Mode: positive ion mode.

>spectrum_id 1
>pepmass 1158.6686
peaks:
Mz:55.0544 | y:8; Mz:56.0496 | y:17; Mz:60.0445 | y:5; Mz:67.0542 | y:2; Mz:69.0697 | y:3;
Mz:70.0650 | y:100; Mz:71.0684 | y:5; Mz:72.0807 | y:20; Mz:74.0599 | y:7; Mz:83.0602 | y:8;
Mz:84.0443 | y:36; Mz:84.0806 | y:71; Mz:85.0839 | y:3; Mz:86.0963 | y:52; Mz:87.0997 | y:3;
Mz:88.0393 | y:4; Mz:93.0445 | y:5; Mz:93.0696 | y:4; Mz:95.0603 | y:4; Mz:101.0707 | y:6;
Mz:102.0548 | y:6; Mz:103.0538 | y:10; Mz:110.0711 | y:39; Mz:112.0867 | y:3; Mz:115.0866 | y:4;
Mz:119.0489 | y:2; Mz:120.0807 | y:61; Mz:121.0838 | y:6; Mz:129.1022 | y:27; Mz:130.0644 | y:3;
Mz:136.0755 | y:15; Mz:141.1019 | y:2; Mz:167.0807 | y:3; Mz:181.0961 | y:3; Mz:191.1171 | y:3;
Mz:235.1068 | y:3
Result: By mass alone: 136.0755 C8H10NO+, 129.1022 C6H13N2O+, 120.0807 C8H10N+, 110.0711 C5H8N3+, 103.0538 C8H7+, 102.0548 C4H8NO2+, 101.0707 C4H9N2O+, 93.0445 C5H5N2+, 86.0963 C5H12N+, 84.0806 C5H10N+, 84.0443 C4H6NO+, 83.0602 C4H7N2+, 74.0599 C3H8NO+, 72.0807 C4H10N+, 70.0650 C4H8N+, 56.0496 C3H6N+, 55.0544 C4H7+. No formula scored well. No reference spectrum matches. Retention 310 s.

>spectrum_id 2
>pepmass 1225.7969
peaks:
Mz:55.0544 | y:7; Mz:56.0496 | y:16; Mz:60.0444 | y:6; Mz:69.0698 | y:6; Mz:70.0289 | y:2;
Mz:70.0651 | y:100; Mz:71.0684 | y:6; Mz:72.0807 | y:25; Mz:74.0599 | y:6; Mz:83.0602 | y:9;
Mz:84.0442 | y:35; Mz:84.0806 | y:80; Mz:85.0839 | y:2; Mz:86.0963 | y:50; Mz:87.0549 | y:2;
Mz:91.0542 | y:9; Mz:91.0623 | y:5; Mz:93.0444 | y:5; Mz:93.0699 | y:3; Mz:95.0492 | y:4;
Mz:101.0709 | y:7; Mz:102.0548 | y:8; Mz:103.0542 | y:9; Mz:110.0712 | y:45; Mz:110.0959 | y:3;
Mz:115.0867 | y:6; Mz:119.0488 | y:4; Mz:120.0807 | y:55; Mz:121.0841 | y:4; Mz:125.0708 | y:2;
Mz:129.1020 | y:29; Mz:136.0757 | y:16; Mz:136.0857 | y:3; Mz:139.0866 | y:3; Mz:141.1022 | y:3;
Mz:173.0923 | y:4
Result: By mass alone: 136.0757 C8H10NO+, 129.1020 C6H13N2O+, 120.0807 C8H10N+, 115.0867 C5H11N2O+, 110.0712 C5H8N3+, 103.0542 C8H7+, 102.0548 C4H8NO2+, 101.0709 C4H9N2O+, 93.0444 C5H5N2+, 91.0542 C7H7+, 86.0963 C5H12N+, 84.0806 C5H10N+, 84.0442 C4H6NO+, 83.0602 C4H7N2+, 74.0599 C3H8NO+, 72.0807 C4H10N+, 70.0651 C4H8N+, 69.0698 C5H9+, 60.0444 C2H6NO+, 56.0496 C3H6N+, 55.0544 C4H7+. No formula scored well. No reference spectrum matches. Retention 311 s.

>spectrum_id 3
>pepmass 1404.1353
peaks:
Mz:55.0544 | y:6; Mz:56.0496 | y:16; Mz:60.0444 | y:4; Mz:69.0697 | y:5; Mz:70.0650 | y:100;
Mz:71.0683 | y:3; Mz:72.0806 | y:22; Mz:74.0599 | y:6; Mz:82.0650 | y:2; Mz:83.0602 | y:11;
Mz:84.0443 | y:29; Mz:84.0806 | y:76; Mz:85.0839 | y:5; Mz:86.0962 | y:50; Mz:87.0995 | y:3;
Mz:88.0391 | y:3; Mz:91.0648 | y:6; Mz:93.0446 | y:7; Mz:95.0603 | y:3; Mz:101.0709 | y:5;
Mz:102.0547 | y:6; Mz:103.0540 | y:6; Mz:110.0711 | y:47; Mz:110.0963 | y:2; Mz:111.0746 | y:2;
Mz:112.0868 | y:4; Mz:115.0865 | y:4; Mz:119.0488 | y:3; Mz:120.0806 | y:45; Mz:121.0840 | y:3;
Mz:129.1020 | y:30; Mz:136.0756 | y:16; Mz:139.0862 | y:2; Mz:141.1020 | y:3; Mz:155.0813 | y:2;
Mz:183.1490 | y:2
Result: By mass alone: 136.0756 C8H10NO+, 129.1020 C6H13N2O+, 120.0806 C8H10N+, 110.0711 C5H8N3+, 103.0540 C8H7+, 102.0547 C4H8NO2+, 101.0709 C4H9N2O+, 93.0446 C5H5N2+, 86.0962 C5H12N+, 84.0806 C5H10N+, 84.0443 C4H6NO+, 83.0602 C4H7N2+, 74.0599 C3H8NO+, 72.0806 C4H10N+, 70.0650 C4H8N+, 69.0697 C5H9+, 56.0496 C3H6N+, 55.0544 C4H7+. No formula scored well. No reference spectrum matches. Retention 311 s.

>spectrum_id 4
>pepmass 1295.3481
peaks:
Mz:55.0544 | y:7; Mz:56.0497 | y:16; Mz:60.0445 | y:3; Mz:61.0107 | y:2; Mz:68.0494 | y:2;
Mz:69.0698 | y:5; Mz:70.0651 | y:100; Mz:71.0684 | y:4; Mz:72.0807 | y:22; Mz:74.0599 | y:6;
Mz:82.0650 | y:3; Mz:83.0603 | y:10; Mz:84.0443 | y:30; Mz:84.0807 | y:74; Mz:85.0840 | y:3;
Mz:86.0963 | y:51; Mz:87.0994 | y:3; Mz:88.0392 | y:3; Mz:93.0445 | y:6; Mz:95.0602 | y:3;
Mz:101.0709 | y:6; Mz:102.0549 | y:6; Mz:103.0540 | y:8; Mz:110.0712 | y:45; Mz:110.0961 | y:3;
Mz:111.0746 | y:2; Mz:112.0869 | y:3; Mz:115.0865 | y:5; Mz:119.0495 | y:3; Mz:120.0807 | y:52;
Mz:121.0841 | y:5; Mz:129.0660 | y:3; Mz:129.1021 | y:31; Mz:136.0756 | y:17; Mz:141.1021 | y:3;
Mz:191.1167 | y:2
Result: By mass alone: 136.0756 C8H10NO+, 129.1021 C6H13N2O+, 120.0807 C8H10N+, 115.0865 C5H11N2O+, 110.0712 C5H8N3+, 103.0540 C8H7+, 102.0549 C4H8NO2+, 101.0709 C4H9N2O+, 93.0445 C5H5N2+, 86.0963 C5H12N+, 84.0807 C5H10N+, 84.0443 C4H6NO+, 83.0603 C4H7N2+, 74.0599 C3H8NO+, 72.0807 C4H10N+, 70.0651 C4H8N+, 69.0698 C5H9+, 56.0497 C3H6N+, 55.0544 C4H7+. No formula scored well. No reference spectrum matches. Retention 313 s.

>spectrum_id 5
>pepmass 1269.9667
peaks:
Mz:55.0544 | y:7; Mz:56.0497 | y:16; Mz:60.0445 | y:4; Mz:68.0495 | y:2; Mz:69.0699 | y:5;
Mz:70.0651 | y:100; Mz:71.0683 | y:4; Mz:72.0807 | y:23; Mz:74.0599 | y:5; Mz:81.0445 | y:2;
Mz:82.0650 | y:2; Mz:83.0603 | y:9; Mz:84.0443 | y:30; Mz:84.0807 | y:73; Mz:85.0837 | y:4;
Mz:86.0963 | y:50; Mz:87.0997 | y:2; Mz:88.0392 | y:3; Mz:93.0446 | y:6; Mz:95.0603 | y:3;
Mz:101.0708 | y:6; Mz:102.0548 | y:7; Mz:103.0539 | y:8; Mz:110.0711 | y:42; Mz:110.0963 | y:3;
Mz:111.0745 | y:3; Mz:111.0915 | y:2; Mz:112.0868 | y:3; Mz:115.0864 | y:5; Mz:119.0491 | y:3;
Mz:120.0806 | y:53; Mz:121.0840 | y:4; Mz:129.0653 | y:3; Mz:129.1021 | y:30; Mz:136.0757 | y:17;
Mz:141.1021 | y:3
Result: By mass alone: 136.0757 C8H10NO+, 129.1021 C6H13N2O+, 120.0806 C8H10N+, 110.0711 C5H8N3+, 103.0539 C8H7+, 102.0548 C4H8NO2+, 101.0708 C4H9N2O+, 93.0446 C5H5N2+, 86.0963 C5H12N+, 84.0807 C5H10N+, 84.0443 C4H6NO+, 83.0603 C4H7N2+, 72.0807 C4H10N+, 70.0651 C4H8N+, 56.0497 C3H6N+, 55.0544 C4H7+. No formula scored well. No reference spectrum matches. Retention 315 s.

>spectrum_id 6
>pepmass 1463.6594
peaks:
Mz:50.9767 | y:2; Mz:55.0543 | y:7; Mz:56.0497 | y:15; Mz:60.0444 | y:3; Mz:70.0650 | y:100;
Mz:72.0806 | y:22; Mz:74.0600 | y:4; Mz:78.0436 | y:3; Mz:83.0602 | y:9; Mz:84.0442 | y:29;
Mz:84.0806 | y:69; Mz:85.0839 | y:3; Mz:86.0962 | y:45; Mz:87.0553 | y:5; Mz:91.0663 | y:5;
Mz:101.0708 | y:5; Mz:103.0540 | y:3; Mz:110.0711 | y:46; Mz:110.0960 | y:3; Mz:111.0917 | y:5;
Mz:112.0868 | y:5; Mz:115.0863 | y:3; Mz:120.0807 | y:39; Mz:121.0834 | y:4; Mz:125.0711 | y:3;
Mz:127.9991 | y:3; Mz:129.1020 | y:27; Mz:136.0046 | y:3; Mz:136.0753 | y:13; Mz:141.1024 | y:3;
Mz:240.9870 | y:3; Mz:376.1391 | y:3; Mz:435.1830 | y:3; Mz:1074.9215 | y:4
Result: By mass alone: 136.0753 C8H10NO+, 129.1020 C6H13N2O+, 120.0807 C8H10N+, 112.0868 C5H10N3+, 110.0711 C5H8N3+, 101.0708 C4H9N2O+, 86.0962 C5H12N+, 84.0806 C5H10N+, 84.0442 C4H6NO+, 83.0602 C4H7N2+, 72.0806 C4H10N+, 70.0650 C4H8N+, 56.0497 C3H6N+, 55.0543 C4H7+. No formula scored well. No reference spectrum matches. Retention 317 s.

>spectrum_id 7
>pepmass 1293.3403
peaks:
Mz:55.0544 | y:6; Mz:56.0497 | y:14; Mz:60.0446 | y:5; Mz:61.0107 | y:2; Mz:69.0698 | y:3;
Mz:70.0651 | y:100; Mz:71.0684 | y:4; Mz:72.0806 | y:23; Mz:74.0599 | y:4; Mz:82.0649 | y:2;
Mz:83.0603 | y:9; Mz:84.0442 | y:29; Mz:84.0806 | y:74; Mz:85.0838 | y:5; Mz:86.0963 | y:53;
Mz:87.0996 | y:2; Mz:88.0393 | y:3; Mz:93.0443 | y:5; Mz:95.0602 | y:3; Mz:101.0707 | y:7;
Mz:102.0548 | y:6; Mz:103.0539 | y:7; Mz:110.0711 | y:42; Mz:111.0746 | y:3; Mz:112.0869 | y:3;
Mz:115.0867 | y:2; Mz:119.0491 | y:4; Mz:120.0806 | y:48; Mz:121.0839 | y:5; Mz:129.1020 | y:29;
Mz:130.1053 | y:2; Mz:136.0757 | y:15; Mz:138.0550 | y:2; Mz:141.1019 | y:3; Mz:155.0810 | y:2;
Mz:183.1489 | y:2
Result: By mass alone: 136.0757 C8H10NO+, 129.1020 C6H13N2O+, 120.0806 C8H10N+, 110.0711 C5H8N3+, 103.0539 C8H7+, 102.0548 C4H8NO2+, 101.0707 C4H9N2O+, 93.0443 C5H5N2+, 86.0963 C5H12N+, 84.0806 C5H10N+, 84.0442 C4H6NO+, 83.0603 C4H7N2+, 72.0806 C4H10N+, 70.0651 C4H8N+, 56.0497 C3H6N+, 55.0544 C4H7+. No formula scored well. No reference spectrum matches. Retention 317 s.

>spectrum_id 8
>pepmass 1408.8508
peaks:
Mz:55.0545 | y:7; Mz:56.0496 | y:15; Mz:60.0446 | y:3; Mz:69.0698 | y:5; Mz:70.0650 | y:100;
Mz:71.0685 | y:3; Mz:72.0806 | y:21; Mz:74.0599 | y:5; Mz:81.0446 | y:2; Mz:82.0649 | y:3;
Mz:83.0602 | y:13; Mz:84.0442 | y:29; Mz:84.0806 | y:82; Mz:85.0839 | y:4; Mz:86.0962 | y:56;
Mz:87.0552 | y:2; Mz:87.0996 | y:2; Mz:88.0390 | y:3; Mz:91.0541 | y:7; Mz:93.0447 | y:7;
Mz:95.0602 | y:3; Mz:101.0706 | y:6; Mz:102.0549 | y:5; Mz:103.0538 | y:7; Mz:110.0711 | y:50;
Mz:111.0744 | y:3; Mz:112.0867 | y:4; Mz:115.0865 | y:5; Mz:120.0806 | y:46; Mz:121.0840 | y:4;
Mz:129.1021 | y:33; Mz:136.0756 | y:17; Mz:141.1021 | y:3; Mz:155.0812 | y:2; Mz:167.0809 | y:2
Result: By mass alone: 136.0756 C8H10NO+, 129.1021 C6H13N2O+, 120.0806 C8H10N+, 115.0865 C5H11N2O+, 110.0711 C5H8N3+, 103.0538 C8H7+, 102.0549 C4H8NO2+, 101.0706 C4H9N2O+, 93.0447 C5H5N2+, 91.0541 C7H7+, 86.0962 C5H12N+, 84.0806 C5H10N+, 84.0442 C4H6NO+, 83.0602 C4H7N2+, 72.0806 C4H10N+, 70.0650 C4H8N+, 56.0496 C3H6N+, 55.0545 C4H7+. No formula scored well. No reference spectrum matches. Retention 318 s.

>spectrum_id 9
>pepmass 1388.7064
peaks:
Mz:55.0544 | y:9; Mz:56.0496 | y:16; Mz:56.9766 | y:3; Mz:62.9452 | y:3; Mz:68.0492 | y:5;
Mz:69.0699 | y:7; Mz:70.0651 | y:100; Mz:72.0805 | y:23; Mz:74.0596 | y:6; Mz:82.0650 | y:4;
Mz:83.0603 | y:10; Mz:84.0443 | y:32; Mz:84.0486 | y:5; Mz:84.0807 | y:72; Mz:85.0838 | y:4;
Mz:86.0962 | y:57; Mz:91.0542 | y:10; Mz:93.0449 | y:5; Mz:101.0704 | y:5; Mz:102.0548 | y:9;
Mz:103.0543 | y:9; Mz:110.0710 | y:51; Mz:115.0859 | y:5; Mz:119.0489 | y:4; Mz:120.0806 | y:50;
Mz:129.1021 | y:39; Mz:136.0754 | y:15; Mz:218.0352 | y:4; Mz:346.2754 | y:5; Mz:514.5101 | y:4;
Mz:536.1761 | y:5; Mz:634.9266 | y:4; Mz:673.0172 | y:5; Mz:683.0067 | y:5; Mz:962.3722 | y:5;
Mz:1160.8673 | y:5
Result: By mass alone: 136.0754 C8H10NO+, 129.1021 C6H13N2O+, 120.0806 C8H10N+, 115.0859 C5H11N2O+, 110.0710 C5H8N3+, 103.0543 C8H7+, 102.0548 C4H8NO2+, 101.0704 C4H9N2O+, 93.0449 C5H5N2+, 91.0542 C7H7+, 86.0962 C5H12N+, 84.0807 C5H10N+, 84.0443 C4H6NO+, 83.0603 C4H7N2+, 74.0596 C3H8NO+, 72.0805 C4H10N+, 70.0651 C4H8N+, 69.0699 C5H9+, 68.0492 C4H6N+, 56.0496 C3H6N+, 55.0544 C4H7+. No formula scored well. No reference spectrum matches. Retention 318 s.

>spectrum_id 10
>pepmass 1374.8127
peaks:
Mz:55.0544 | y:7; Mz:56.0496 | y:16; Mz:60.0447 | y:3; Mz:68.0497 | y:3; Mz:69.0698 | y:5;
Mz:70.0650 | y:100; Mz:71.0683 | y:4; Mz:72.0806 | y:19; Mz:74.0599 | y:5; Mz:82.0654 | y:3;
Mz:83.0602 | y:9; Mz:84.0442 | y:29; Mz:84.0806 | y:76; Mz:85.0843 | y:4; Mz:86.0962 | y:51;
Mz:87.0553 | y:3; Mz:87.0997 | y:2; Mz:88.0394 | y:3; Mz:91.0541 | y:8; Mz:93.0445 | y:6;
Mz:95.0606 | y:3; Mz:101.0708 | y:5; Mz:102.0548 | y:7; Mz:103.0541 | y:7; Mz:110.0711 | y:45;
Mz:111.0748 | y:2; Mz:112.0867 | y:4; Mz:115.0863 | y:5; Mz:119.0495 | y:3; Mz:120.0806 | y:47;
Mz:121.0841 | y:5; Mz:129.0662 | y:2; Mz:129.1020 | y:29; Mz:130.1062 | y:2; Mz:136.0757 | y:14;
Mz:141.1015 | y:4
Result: By mass alone: 136.0757 C8H10NO+, 129.1020 C6H13N2O+, 120.0806 C8H10N+, 115.0863 C5H11N2O+, 110.0711 C5H8N3+, 103.0541 C8H7+, 102.0548 C4H8NO2+, 93.0445 C5H5N2+, 91.0541 C7H7+, 86.0962 C5H12N+, 84.0806 C5H10N+, 84.0442 C4H6NO+, 83.0602 C4H7N2+, 72.0806 C4H10N+, 70.0650 C4H8N+, 69.0698 C5H9+, 56.0496 C3H6N+, 55.0544 C4H7+. No formula scored well. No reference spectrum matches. Retention 319 s.

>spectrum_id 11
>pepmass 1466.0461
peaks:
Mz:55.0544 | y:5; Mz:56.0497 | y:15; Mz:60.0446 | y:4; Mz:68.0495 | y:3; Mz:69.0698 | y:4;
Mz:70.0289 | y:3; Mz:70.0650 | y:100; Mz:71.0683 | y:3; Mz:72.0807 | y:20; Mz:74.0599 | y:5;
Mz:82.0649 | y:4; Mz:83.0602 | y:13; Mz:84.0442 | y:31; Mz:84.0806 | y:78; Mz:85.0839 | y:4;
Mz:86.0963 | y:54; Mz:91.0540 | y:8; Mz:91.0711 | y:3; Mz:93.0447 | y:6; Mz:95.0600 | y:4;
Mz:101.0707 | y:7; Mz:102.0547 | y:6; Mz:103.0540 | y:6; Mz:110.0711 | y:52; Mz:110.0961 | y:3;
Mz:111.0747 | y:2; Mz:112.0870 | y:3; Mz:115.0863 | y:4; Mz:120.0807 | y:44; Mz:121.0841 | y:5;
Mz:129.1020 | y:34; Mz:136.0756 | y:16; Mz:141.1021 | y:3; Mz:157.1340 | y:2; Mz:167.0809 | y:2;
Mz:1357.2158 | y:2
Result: By mass alone: 136.0756 C8H10NO+, 129.1020 C6H13N2O+, 120.0807 C8H10N+, 110.0711 C5H8N3+, 103.0540 C8H7+, 102.0547 C4H8NO2+, 101.0707 C4H9N2O+, 93.0447 C5H5N2+, 91.0540 C7H7+, 86.0963 C5H12N+, 84.0806 C5H10N+, 84.0442 C4H6NO+, 83.0602 C4H7N2+, 74.0599 C3H8NO+, 72.0807 C4H10N+, 70.0650 C4H8N+, 56.0497 C3H6N+. No formula scored well. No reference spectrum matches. Retention 319 s.

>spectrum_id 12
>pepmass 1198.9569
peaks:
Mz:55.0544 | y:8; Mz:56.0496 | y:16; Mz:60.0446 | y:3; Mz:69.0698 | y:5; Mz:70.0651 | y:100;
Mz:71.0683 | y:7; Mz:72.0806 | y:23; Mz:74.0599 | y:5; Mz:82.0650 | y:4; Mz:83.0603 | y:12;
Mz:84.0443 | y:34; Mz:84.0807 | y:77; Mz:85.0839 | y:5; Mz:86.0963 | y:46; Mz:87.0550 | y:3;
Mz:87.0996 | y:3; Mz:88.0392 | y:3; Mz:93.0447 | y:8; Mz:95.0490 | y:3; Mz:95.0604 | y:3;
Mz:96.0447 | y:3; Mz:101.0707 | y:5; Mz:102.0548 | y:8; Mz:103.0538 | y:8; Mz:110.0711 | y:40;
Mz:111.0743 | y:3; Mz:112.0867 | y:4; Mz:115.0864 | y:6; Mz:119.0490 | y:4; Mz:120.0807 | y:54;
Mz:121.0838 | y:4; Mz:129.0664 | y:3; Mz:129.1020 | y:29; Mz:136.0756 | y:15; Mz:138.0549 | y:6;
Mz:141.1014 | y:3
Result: By mass alone: 138.0549 C7H8NO2+, 136.0756 C8H10NO+, 129.1020 C6H13N2O+, 120.0807 C8H10N+, 115.0864 C5H11N2O+, 110.0711 C5H8N3+, 103.0538 C8H7+, 102.0548 C4H8NO2+, 101.0707 C4H9N2O+, 93.0447 C5H5N2+, 86.0963 C5H12N+, 84.0807 C5H10N+, 84.0443 C4H6NO+, 83.0603 C4H7N2+, 72.0806 C4H10N+, 70.0651 C4H8N+, 69.0698 C5H9+, 56.0496 C3H6N+, 55.0544 C4H7+. No formula scored well. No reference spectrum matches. Retention 320 s.

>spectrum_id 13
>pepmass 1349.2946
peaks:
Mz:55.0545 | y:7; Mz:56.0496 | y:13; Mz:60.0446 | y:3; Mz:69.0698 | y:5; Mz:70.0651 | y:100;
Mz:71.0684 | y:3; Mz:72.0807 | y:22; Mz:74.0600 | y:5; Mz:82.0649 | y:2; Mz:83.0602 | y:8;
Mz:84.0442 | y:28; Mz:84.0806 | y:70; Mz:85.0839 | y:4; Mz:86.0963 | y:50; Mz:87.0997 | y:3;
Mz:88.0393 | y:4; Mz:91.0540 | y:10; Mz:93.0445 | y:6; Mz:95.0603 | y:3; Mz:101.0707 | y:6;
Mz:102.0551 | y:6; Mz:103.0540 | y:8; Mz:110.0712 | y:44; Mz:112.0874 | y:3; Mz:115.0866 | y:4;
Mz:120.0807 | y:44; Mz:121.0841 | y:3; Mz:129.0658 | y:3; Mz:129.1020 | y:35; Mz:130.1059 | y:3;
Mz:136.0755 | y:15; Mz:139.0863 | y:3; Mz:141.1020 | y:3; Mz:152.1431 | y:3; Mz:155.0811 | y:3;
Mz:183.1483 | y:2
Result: By mass alone: 136.0755 C8H10NO+, 129.1020 C6H13N2O+, 120.0807 C8H10N+, 110.0712 C5H8N3+, 103.0540 C8H7+, 102.0551 C4H8NO2+, 101.0707 C4H9N2O+, 93.0445 C5H5N2+, 91.0540 C7H7+, 86.0963 C5H12N+, 84.0806 C5H10N+, 84.0442 C4H6NO+, 83.0602 C4H7N2+, 72.0807 C4H10N+, 70.0651 C4H8N+, 56.0496 C3H6N+, 55.0545 C4H7+. No formula scored well. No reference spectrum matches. Retention 321 s.

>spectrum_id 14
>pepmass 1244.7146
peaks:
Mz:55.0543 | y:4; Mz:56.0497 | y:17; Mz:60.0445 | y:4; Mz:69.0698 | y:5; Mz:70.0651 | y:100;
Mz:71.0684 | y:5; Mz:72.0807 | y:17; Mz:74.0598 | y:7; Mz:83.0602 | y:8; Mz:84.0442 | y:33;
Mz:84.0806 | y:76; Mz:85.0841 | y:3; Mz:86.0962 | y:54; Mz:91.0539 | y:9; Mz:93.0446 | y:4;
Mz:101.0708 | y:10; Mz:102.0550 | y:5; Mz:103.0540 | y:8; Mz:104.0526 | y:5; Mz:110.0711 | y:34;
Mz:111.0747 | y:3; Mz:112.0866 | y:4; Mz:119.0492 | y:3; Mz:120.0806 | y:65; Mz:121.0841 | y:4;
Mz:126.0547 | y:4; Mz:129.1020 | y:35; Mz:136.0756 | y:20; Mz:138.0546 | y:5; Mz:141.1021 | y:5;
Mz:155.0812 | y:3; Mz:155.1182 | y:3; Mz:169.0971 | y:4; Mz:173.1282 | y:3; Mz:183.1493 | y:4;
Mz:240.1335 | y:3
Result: By mass alone: 136.0756 C8H10NO+, 129.1020 C6H13N2O+, 120.0806 C8H10N+, 110.0711 C5H8N3+, 103.0540 C8H7+, 101.0708 C4H9N2O+, 91.0539 C7H7+, 86.0962 C5H12N+, 84.0806 C5H10N+, 84.0442 C4H6NO+, 83.0602 C4H7N2+, 74.0598 C3H8NO+, 72.0807 C4H10N+, 70.0651 C4H8N+, 56.0497 C3H6N+. No formula scored well. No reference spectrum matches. Retention 321 s.

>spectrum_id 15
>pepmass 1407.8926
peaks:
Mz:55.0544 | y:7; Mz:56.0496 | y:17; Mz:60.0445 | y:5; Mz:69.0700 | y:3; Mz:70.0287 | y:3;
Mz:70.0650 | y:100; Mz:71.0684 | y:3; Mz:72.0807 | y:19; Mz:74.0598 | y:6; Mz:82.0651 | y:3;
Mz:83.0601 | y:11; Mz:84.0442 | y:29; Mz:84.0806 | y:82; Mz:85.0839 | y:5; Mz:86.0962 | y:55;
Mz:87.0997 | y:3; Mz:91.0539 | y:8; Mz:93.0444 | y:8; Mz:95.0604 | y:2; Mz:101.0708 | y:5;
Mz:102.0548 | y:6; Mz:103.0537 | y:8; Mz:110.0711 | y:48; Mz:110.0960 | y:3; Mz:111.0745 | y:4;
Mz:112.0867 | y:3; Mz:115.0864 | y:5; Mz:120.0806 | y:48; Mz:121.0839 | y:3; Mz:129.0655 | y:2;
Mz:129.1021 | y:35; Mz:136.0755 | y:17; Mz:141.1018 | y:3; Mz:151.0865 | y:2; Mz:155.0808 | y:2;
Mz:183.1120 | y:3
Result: By mass alone: 136.0755 C8H10NO+, 129.1021 C6H13N2O+, 120.0806 C8H10N+, 110.0711 C5H8N3+, 103.0537 C8H7+, 102.0548 C4H8NO2+, 93.0444 C5H5N2+, 91.0539 C7H7+, 86.0962 C5H12N+, 84.0806 C5H10N+, 84.0442 C4H6NO+, 83.0601 C4H7N2+, 74.0598 C3H8NO+, 72.0807 C4H10N+, 70.0650 C4H8N+, 56.0496 C3H6N+, 55.0544 C4H7+. No formula scored well. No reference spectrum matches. Retention 322 s.

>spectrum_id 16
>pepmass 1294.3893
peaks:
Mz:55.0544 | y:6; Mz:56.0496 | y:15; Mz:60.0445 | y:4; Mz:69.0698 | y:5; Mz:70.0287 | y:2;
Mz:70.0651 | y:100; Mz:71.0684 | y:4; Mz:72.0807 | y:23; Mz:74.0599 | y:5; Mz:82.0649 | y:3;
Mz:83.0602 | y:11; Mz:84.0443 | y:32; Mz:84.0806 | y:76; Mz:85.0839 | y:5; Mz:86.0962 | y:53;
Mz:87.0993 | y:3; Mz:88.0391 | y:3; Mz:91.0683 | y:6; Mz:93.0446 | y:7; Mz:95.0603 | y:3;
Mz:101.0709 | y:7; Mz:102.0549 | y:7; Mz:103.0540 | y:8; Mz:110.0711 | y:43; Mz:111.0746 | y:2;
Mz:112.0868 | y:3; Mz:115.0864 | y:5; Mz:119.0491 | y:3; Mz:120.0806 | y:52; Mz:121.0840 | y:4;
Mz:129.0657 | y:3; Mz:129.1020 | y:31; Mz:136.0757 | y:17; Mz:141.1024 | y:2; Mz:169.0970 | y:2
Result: By mass alone: 136.0757 C8H10NO+, 129.1020 C6H13N2O+, 120.0806 C8H10N+, 115.0864 C5H11N2O+, 110.0711 C5H8N3+, 103.0540 C8H7+, 102.0549 C4H8NO2+, 101.0709 C4H9N2O+, 93.0446 C5H5N2+, 86.0962 C5H12N+, 84.0806 C5H10N+, 84.0443 C4H6NO+, 83.0602 C4H7N2+, 74.0599 C3H8NO+, 72.0807 C4H10N+, 70.0651 C4H8N+, 69.0698 C5H9+, 56.0496 C3H6N+, 55.0544 C4H7+. No formula scored well. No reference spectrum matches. Retention 323 s.

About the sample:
Source: Mus musculus
MS platform: Q Exactive
Study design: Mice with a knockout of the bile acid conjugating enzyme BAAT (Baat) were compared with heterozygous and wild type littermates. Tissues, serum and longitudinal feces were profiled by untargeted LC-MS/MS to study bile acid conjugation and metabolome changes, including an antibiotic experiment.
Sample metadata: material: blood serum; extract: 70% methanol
Study: BAAT knockout mouse metabolome
Keywords: Mouse, bile acid, BAAT
